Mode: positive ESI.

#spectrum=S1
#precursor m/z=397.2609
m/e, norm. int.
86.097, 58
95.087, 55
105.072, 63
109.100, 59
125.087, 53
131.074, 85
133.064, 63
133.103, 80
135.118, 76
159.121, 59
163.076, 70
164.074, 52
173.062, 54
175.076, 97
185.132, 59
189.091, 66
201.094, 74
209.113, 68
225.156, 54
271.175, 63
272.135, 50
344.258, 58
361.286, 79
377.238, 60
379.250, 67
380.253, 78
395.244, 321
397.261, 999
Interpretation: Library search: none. No confident formula. Neutral losses: H2O to 379.250. Fragments with one fitting formula: 135.118 C10H15+, 86.097 C5H12N+. Often a marker: 86.097 (leucine or isoleucine immonium); isomers are possible. RT = 254 s

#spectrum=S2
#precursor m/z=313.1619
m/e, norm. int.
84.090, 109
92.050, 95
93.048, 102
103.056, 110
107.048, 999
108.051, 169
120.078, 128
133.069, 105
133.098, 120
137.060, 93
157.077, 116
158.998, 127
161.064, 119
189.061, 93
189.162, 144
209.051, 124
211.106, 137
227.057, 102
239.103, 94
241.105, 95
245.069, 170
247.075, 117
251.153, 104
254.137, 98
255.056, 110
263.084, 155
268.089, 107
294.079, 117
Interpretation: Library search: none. No confident formula. Neutral losses: C6H12O6 to 133.098. Fragments with one fitting formula: 92.050 C6H6N+. RT = 216 s

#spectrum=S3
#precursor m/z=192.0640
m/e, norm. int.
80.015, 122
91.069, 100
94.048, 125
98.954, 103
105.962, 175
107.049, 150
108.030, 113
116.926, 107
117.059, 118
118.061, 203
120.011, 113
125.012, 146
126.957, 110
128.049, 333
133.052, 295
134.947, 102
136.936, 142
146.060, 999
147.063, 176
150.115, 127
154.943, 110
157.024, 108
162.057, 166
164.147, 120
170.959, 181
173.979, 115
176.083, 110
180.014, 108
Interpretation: Ion formula probably C10H10NO3+. RT = 119 s

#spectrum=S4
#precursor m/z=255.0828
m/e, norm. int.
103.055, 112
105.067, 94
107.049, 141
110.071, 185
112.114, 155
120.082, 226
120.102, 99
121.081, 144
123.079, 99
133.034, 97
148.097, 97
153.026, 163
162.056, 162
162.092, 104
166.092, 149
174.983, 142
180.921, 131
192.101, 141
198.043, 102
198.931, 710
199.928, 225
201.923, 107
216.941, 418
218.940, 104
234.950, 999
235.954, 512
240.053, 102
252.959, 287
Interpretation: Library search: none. No confident formula. Fragments with one fitting formula: 103.055 C8H7+. RT = 48 s

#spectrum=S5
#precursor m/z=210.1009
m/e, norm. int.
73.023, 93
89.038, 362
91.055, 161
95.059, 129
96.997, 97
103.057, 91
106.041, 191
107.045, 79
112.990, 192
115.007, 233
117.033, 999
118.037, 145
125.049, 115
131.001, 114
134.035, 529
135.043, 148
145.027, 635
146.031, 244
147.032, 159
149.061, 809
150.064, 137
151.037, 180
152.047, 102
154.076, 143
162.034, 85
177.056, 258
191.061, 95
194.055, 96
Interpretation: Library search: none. No confident formula. Fragments with one fitting formula: 91.055 C7H7+. Often a marker: 91.055 (benzyl or tropylium); isomers are possible. RT = 256 s

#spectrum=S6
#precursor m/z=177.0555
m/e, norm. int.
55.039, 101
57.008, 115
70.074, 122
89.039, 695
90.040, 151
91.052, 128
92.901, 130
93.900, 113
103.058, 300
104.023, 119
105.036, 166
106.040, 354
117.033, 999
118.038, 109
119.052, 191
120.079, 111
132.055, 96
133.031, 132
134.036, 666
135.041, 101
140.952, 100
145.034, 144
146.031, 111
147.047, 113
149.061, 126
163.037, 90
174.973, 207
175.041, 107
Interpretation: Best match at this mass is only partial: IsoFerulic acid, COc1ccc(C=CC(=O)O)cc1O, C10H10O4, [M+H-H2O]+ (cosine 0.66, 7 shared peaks). Formula candidates: C10H9O3+ (score 0.87, explains 35%). If C10H9O3+: main product ions: 117.033 C8H5O+, 89.039 C7H5+. Neutral losses: CO to 149.061. RT = 255 s

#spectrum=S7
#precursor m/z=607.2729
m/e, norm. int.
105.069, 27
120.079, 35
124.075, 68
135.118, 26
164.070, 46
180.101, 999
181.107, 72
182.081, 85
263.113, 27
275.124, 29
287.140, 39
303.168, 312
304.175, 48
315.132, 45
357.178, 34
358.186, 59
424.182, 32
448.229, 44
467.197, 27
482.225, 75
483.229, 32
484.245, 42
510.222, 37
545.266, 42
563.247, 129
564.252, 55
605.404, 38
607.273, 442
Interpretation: Ion formula probably C30H40N4NaO8+. Another ion of the same compound would help confirm this. Estimated probability 0.67. RT = 270 s.
Assigned peaks: 124.075 C7H10NO+; 164.070 C9H10NO2+; 180.101 C10H14NO2+; 182.081 C9H12NO3+; 607.273 C30H40N4NaO8+ (precursor)

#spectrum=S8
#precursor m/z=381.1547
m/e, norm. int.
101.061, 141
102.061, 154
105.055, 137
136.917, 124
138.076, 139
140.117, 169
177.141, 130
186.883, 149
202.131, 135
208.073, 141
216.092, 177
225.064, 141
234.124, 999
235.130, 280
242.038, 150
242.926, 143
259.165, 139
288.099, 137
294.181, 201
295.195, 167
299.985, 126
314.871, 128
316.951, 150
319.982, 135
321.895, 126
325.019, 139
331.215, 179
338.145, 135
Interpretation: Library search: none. No confident formula. Fragments with one fitting formula: 105.055 C4H9O3+, 101.061 C5H9O2+. RT = 128 s

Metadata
Source: Mus musculus
Acquired on: maXis
Sample: material: feces; time: day of treatment: d4; treatment: 2FL in drinking water; treatment stage: Treatment; method: C18 reverse phase, positive ESI LC-MS/MS
